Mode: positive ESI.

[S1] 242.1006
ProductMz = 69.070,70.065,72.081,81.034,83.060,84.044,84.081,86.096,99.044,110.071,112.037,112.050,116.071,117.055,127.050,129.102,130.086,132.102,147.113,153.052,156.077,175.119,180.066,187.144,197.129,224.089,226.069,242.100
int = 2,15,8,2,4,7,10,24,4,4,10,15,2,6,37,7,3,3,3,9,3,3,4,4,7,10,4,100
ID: Composition C9H17NNaO5+; not identified further. (p = 0.90). Elutes at 0.6 min.
Assigned peaks: m/z 242.100 C9H17NNaO5+ precursor; m/z 226.069 C8H13NNaO5+ (CH4 lost); m/z 224.089 C9H15NNaO4+ (H2O lost); m/z 153.052 C6H10NaO3+ (C3H7NO2 lost); m/z 132.102 C6H14NO2+; m/z 130.086 C6H12NO2+; m/z 117.055 C5H9O3+; m/z 116.071 C5H10NO2+; m/z 112.037 C3H7NNaO2+; m/z 99.044 C5H7O2+; m/z 86.096 C5H12N+; m/z 84.081 C5H10N+; m/z 84.044 C4H6NO+; m/z 81.034 C5H5O+; m/z 72.081 C4H10N+; m/z 70.065 C4H8N+; m/z 69.070 C5H9+

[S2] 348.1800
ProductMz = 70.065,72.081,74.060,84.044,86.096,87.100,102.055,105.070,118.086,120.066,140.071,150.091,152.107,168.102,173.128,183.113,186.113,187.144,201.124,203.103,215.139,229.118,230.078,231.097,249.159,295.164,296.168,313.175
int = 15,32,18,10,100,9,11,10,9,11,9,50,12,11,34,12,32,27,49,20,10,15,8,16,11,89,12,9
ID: Small ions: 120.066 C4H10NO3+, 118.086 C5H12NO2+, 105.070 C8H9+, 102.055 C4H8NO2+, 86.096 C5H12N+, 84.044 C4H6NO+, 74.060 C3H8NO+, 72.081 C4H10N+, 70.065 C4H8N+. Elutes at 0.6 min.

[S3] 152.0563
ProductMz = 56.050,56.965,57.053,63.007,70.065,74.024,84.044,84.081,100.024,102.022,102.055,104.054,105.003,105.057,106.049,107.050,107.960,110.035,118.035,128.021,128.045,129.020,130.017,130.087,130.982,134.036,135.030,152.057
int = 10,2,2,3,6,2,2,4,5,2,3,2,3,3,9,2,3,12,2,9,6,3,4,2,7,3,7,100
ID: Composition C5H6N5O+; not identified further. Elutes at 0.6 min.

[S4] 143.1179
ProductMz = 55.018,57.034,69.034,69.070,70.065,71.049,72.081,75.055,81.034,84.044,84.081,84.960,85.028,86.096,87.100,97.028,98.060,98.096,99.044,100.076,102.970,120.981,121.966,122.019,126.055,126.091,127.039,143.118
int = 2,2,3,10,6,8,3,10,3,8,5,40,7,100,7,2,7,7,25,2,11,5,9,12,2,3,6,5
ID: Ion formula probably C7H15N2O+. (p = 0.81). Elutes at 0.7 min.
Assigned peaks: m/z 143.118 C7H15N2O+ precursor; m/z 98.096 C6H12N+ (CH3NO lost); m/z 98.060 C5H8NO+ (C2H7N lost); m/z 86.096 C5H12N+ (C2H3NO lost); m/z 84.081 C5H10N+ (C2H5NO lost); m/z 84.044 C4H6NO+ (C3H9N lost); m/z 75.055 C2H7N2O+ (C5H8 lost); m/z 71.049 C4H7O+ (C3H8N2 lost); m/z 70.065 C4H8N+ (C3H7NO lost); m/z 69.070 C5H9+ (C2H6N2O lost)

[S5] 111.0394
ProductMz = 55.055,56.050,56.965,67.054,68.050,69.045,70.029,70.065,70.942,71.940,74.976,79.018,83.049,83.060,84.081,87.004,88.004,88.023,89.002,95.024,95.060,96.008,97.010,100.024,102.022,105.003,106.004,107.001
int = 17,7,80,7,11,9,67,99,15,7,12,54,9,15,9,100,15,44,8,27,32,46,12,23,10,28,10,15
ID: Not annotated. Elutes at 0.7 min.

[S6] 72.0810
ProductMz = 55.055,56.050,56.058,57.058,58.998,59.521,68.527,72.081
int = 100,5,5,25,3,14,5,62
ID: Composition C4H10N+; not identified further. Possibly formed in the source. (p = 1.00). Elutes at 0.7 min.
Assigned peaks: m/z 72.081 C4H10N+ precursor; m/z 56.050 C3H6N+ (CH4 lost); m/z 55.055 C4H7+ (NH3 lost)

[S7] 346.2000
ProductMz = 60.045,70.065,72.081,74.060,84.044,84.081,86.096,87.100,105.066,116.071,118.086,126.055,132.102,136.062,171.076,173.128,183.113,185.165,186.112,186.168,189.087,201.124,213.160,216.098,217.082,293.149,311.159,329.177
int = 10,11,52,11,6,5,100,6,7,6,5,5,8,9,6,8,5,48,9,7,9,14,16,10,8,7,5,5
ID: C15H28N3O6+; most likely C15H27N3O6 as [M+H]+. No structure assigned. Likely class: Polypeptides. (p = 0.97). Elutes at 0.7 min.
Assigned peaks: m/z 311.159 C15H23N2O5+ (H2O + NH3 lost); m/z 293.149 C15H21N2O4+ (2 H2O + NH3 lost); m/z 217.082 C8H13N2O5+; m/z 216.098 C8H14N3O4+; m/z 213.160 C11H21N2O2+; m/z 201.124 C9H17N2O3+; m/z 189.087 C7H13N2O4+; m/z 186.112 C9H16NO3+; m/z 185.165 C10H21N2O+; m/z 183.113 C9H15N2O2+; m/z 173.128 C8H17N2O2+; m/z 171.076 C7H11N2O3+; m/z 132.102 C6H14NO2+; m/z 126.055 C6H8NO2+; m/z 118.086 C5H12NO2+; m/z 116.071 C5H10NO2+; m/z 105.066 C3H9N2O2+; m/z 86.096 C5H12N+; m/z 84.081 C5H10N+; m/z 84.044 C4H6NO+; m/z 74.060 C3H8NO+; m/z 72.081 C4H10N+; m/z 70.065 C4H8N+; m/z 60.045 C2H6NO+
Candidates for C15H27N3O6 [M+H]+, with the chance of each: Val-Leu-Asp, CC(C)CC(NC(=O)C(N)C(C)C)C(=O)NC(CC(=O)O)C(=O)O: 0.11; Val-Ile-Asp, CCC(C)C(NC(=O)C(N)C(C)C)C(=O)NC(CC(=O)O)C(=O)O: 0.05; Leu-Val-Asp, CC(C)CC(N)C(=O)NC(C(=O)NC(CC(=O)O)C(=O)O)C(C)C: 0.03; not listed: 0.81

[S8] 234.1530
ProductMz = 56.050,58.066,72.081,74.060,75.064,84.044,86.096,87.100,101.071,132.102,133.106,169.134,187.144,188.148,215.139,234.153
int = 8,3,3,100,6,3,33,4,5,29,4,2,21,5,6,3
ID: Tentatively Ile-Thr, CCC(C)C(N)C(=O)NC(C(=O)O)C(C)O or a related isomer (C10H20N2O4, [M+H]+). Likely class: Carboxylic acids and derivatives. What was isolated is the M+1 isotope of that ion. (p = 0.50). Elutes at 0.7 min.

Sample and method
Sample origin: Mus musculus
Mass spectrometer: Q Exactive
Material: feces
Time: age 14 weeks
Genotype: Ldlr knockout
Treatment: intermittent hypoxia and hypercapnia
Health: obstructive sleep apnea model
Method: RPLC positive mode Q Exactive
Medium: high-fat diet
Study: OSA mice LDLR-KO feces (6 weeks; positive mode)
